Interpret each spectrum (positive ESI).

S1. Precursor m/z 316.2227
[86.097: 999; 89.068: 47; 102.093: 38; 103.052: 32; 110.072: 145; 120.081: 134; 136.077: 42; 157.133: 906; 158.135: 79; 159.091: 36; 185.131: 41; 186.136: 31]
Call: Low-mass fragments fit 86.097 C5H12N+. Possible markers: 86.097 (leucine or isoleucine immonium). Tentative formulas, best first: C15H30N3O4+ (score 0.48, explains 86%). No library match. Retention 3.2 min.

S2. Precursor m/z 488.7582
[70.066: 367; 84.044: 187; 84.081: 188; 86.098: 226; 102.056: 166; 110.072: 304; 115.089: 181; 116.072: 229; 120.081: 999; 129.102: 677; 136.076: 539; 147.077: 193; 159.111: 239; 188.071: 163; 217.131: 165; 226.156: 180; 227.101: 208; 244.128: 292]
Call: Low-mass fragments fit 116.072 C5H10NO2+, 115.089 C5H11N2O+, 102.056 C4H8NO2+, 86.098 C5H12N+, 84.081 C5H10N+, 70.066 C4H8N+. Possible markers: 86.098 (leucine or isoleucine immonium), 84.081 (lysine or pipecolate immonium), 70.066 (proline immonium). No confident formula. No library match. Retention 3.5 min.

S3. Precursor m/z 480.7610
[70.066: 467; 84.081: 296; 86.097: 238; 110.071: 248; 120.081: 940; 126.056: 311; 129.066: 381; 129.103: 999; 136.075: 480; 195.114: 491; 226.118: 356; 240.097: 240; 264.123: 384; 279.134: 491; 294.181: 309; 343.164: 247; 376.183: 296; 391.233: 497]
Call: Low-mass fragments fit 86.097 C5H12N+, 84.081 C5H10N+, 70.066 C4H8N+. Possible markers: 86.097 (leucine or isoleucine immonium), 84.081 (lysine or pipecolate immonium), 70.066 (proline immonium). No confident formula. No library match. Retention 3.4 min.

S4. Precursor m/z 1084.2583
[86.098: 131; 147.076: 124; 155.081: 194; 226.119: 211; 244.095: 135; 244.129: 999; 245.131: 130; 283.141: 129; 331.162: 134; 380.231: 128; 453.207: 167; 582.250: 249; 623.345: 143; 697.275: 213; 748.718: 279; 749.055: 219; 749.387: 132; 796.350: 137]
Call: Low-mass fragments fit 147.076 C5H11N2O3+, 86.098 C5H12N+. No confident formula. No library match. Retention 3.5 min.

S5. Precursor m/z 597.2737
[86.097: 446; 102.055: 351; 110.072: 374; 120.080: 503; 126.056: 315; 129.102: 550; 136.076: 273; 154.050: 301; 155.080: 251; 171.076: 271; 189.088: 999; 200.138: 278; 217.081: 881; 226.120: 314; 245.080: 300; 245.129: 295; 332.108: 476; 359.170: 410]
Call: Low-mass fragments fit 102.055 C4H8NO2+, 86.097 C5H12N+. Possible markers: 86.097 (leucine or isoleucine immonium). No confident formula. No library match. Retention 3.3 min.

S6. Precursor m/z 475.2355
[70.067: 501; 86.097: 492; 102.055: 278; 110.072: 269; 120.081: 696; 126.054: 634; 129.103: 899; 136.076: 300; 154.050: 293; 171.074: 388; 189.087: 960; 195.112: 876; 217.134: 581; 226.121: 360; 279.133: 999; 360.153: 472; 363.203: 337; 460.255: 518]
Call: Low-mass fragments fit 102.055 C4H8NO2+, 86.097 C5H12N+, 70.067 C4H8N+. Possible markers: 86.097 (leucine or isoleucine immonium), 70.067 (proline immonium). No confident formula. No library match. Retention 3.4 min.

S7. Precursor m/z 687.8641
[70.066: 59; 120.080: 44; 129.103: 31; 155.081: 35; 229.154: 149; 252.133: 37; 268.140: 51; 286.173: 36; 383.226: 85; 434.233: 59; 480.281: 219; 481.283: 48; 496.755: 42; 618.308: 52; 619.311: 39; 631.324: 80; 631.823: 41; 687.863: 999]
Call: Low-mass fragments fit 70.066 C4H8N+. Possible markers: 70.066 (proline immonium). No confident formula. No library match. Retention 3.5 min.

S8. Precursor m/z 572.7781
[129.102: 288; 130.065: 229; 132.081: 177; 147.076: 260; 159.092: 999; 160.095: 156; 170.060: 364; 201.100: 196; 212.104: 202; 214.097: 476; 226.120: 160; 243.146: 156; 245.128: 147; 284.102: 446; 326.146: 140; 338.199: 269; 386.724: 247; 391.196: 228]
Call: Low-mass fragments fit 147.076 C5H11N2O3+. No confident formula. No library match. Retention 3.2 min.

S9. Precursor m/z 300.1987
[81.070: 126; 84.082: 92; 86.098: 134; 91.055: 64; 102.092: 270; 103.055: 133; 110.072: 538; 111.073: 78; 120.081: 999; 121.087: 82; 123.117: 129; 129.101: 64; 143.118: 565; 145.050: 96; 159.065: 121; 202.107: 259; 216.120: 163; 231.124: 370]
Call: Low-mass fragments fit 86.098 C5H12N+, 84.082 C5H10N+. No confident formula. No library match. Retention 3.2 min.

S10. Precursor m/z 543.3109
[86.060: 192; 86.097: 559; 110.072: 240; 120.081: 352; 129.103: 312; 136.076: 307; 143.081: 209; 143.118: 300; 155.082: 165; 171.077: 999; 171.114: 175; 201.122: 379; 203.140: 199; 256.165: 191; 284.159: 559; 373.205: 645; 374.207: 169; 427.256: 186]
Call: Low-mass fragments fit 86.097 C5H12N+, 86.060 C4H8NO+. Possible markers: 86.097 (leucine or isoleucine immonium). No confident formula. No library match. Retention 3.4 min.

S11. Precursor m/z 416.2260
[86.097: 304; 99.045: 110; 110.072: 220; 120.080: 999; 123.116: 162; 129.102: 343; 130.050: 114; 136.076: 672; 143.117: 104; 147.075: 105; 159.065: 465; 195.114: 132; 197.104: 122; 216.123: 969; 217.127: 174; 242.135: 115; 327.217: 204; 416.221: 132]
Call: Low-mass fragments fit 86.097 C5H12N+. Possible markers: 86.097 (leucine or isoleucine immonium). No confident formula. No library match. Retention 3.2 min.

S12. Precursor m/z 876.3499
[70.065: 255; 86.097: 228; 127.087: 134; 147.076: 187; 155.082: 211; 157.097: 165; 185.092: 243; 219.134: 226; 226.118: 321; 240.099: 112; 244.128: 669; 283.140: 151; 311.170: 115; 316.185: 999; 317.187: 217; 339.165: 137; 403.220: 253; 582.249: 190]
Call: Low-mass fragments fit 147.076 C5H11N2O3+, 86.097 C5H12N+, 70.065 C4H8N+. Possible markers: 86.097 (leucine or isoleucine immonium), 70.065 (proline immonium). No confident formula. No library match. Retention 3.5 min.

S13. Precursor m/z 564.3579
[70.067: 200; 86.098: 198; 89.060: 741 C4H9O2+; 120.082: 349; 129.103: 259; 133.086: 999 C6H13O3+; 134.091: 107; 136.075: 318; 177.113: 405 C8H17O4+; 183.148: 131; 207.115: 115; 211.144: 95; 217.134: 161; 226.117: 95; 279.136: 271; 355.164: 135; 374.206: 111 C14H32NO10+; 547.335: 140 C24H51O13+]
Call: Best ion formula, uncertain: C24H54NO13+. Class: Organooxygen compounds. Confidence 0.76. Retention 3.5 min.

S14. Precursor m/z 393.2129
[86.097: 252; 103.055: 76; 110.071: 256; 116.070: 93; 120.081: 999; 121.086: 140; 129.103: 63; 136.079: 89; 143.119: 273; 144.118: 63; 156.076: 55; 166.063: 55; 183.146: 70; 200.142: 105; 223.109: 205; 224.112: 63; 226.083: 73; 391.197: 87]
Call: Low-mass fragments fit 116.070 C5H10NO2+, 103.055 C8H7+, 86.097 C5H12N+. Possible markers: 86.097 (leucine or isoleucine immonium). No confident formula. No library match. Retention 3.4 min.

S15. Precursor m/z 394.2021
[86.096: 232 C5H12N+; 103.056: 86 C8H7+; 110.072: 240 C5H8N3+; 120.081: 999 C8H10N+; 121.084: 157; 129.103: 93; 141.103: 134 C7H13N2O+; 156.100: 129; 166.086: 147 C9H12NO2+; 172.070: 66; 177.101: 68; 183.114: 79 C9H15N2O2+; 187.107: 89; 200.141: 108 C9H18N3O2+; 201.124: 265 C9H17N2O3+; 212.093: 150 C10H14NO4+; 217.096: 139; 284.138: 58]
Call: [M+H]+ of C19H27N3O6; a weak lead is Leu-Asp-Phe, CC(C)CC(N)C(=O)NC(CC(=O)O)C(=O)NC(Cc1ccccc1)C(=O)O or something close to it. Confidence 0.51. Retention 3.5 min.

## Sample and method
Source: Homo sapiens
Instrument: maXis
This injection: material: saliva; time: time point 4; extract: methanol
Dataset: SEED - Saliva Metabolomics
Accession: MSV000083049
